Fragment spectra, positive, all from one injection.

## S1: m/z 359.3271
pk 163.0737 11
pk 240.2318 100 "C15H30NO+ loss of C5H13NO2"
pk 241.2366 28
pk 359.3251 74 "precursor"
Ion C20H43N2O3+, likely [M]+ of C20H43N2O3; structure open. A better scan would help confirm this. Confidence 0.78. Elutes at 4.5 min.
Ranked candidates for C20H43N2O3 [M]+: CCCCCCCCCCCC(=O)NCCC[N+](C)(C)CC(O)CO, p=0.38 | something else, p=0.62

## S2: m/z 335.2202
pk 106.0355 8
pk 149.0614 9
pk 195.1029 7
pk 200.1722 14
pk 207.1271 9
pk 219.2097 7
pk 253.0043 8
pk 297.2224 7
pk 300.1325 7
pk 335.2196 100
Tentative composition C20H31O4+. A better scan would help confirm this. Elutes at 5.3 min.

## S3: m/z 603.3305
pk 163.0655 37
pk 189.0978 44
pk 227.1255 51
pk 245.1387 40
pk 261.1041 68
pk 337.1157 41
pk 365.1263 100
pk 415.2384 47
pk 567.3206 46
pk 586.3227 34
Tentative composition C30H51O12+. A better scan would help confirm this. Some main peaks are unassigned, so the spectrum may be mixed. Elutes at 5.3 min.

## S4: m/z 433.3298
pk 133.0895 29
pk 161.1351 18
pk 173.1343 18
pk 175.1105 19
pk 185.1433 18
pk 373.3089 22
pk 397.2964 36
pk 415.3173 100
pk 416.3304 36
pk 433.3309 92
Tentative composition C27H45O4+. Some main peaks are unassigned, so the spectrum may be mixed. Elutes at 6.9 min.

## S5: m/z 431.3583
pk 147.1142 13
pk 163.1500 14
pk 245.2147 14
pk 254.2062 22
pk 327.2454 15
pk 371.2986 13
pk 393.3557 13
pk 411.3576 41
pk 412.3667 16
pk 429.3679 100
Low-mass fragments fit 163.1500 C12H19+. No confident formula. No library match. Elutes at 7.6 min.

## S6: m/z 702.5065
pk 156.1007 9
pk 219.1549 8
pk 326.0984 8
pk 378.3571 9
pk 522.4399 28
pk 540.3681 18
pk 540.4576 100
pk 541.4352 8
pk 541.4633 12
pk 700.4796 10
Precursor loses C6H10O5 to 540.4576, C6H12O6 to 522.4399. No confident formula. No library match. Elutes at 7.9 min.

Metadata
Organism or sample type: Homo sapiens
MS platform: maXis
Material: skin swab
Extract: 80% methanol
Method: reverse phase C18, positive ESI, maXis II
Treatment: decomposition of donor body outdoors
Clinical group: deceased
Dataset: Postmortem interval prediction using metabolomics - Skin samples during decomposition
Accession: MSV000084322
